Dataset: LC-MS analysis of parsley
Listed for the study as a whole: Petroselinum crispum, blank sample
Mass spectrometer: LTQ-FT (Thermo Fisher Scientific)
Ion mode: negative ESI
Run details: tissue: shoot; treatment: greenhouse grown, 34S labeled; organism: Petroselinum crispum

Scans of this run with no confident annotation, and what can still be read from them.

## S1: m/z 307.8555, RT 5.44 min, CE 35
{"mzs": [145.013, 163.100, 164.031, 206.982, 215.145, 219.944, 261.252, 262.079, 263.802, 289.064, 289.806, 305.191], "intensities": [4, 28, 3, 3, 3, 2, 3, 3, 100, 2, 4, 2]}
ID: Tentative composition C7H4Br2NO3-. This scan alone may not settle the call. Much of the strong signal is not assigned to this ion.

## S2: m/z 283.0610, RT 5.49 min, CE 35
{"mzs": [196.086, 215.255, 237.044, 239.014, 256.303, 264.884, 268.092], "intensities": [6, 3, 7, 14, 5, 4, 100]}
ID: The ion is C16H11O5-. This scan alone may not settle the call. Much of the strong signal is not assigned to this ion.

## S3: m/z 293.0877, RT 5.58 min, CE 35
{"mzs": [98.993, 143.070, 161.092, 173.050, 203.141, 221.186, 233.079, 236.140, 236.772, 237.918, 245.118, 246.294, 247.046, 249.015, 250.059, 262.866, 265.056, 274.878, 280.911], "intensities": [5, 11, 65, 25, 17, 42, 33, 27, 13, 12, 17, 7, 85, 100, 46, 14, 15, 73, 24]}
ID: Neutral losses: C2H4 to 265.056, C2H6O to 247.046. Formula: undetermined. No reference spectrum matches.

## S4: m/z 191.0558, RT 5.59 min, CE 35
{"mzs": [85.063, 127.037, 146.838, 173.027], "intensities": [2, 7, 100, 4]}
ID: Tentative composition C7H11O6-. Much of the strong signal is not assigned to this ion. The spectrum may be mixed.

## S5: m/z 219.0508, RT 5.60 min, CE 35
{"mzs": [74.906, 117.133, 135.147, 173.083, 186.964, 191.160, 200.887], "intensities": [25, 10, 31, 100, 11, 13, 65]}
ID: Tentative composition C8H11O7-. This scan alone may not settle the call. Much of the strong signal is not assigned to this ion.

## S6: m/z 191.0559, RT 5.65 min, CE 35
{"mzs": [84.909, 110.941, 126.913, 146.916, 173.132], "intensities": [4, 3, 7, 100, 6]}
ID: Tentative composition C7H11O6-. Much of the strong signal is not assigned to this ion. The spectrum may be mixed.

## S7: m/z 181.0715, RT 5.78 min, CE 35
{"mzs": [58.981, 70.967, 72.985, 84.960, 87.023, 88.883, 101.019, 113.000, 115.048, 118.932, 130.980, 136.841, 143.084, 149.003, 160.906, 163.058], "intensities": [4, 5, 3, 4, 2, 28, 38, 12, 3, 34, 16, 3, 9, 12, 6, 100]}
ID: Likely formula C6H14O6 ([M-H]-, ion C6H13O6-). Much of the strong signal is not assigned to this ion.

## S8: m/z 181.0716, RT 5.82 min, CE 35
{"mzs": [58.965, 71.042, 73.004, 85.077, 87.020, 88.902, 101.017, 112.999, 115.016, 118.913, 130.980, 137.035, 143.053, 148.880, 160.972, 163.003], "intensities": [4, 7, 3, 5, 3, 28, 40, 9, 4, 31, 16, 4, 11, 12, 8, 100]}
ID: Tentative composition C6H13O6-. This scan alone may not settle the call. Much of the strong signal is not assigned to this ion.

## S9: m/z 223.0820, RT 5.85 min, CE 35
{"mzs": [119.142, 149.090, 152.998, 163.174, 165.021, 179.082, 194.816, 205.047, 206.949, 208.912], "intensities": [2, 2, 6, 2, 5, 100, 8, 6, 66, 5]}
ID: Tentative composition C8H15O7-. This scan alone may not settle the call. Much of the strong signal is not assigned to this ion.

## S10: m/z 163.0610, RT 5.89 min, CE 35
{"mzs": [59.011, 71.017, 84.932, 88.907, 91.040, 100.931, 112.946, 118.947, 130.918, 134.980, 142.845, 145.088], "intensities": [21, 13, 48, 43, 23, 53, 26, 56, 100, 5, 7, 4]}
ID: Tentative composition C6H11O5-. Much of the strong signal is not assigned to this ion. The spectrum may be mixed.

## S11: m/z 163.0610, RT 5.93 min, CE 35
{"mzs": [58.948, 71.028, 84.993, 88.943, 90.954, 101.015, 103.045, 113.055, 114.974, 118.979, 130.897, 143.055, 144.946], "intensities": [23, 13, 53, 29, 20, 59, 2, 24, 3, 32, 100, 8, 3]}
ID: Tentative composition C6H11O5-. Much of the strong signal is not assigned to this ion.

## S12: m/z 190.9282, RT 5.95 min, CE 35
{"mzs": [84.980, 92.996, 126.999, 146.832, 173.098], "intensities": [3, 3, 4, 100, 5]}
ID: Reads as inorganic or metal-containing ion. The spectrum may be mixed.

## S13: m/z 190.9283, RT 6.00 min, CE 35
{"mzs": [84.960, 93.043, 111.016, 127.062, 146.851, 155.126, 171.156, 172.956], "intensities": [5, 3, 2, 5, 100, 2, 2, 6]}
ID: Reads as inorganic or metal-containing ion. This scan alone may not settle the call. The spectrum may be mixed.

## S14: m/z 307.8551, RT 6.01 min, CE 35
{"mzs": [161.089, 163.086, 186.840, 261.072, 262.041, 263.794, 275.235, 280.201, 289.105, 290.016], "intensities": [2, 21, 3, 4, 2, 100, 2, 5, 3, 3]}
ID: Reads as inorganic or metal-containing ion. This scan alone may not settle the call.

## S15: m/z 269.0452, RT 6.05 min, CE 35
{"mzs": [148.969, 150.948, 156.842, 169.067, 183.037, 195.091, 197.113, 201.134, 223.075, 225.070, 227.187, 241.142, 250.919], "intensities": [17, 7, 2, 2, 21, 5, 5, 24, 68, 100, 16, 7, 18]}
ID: Tentative composition C15H9O5-. This scan alone may not settle the call. Much of the strong signal is not assigned to this ion.
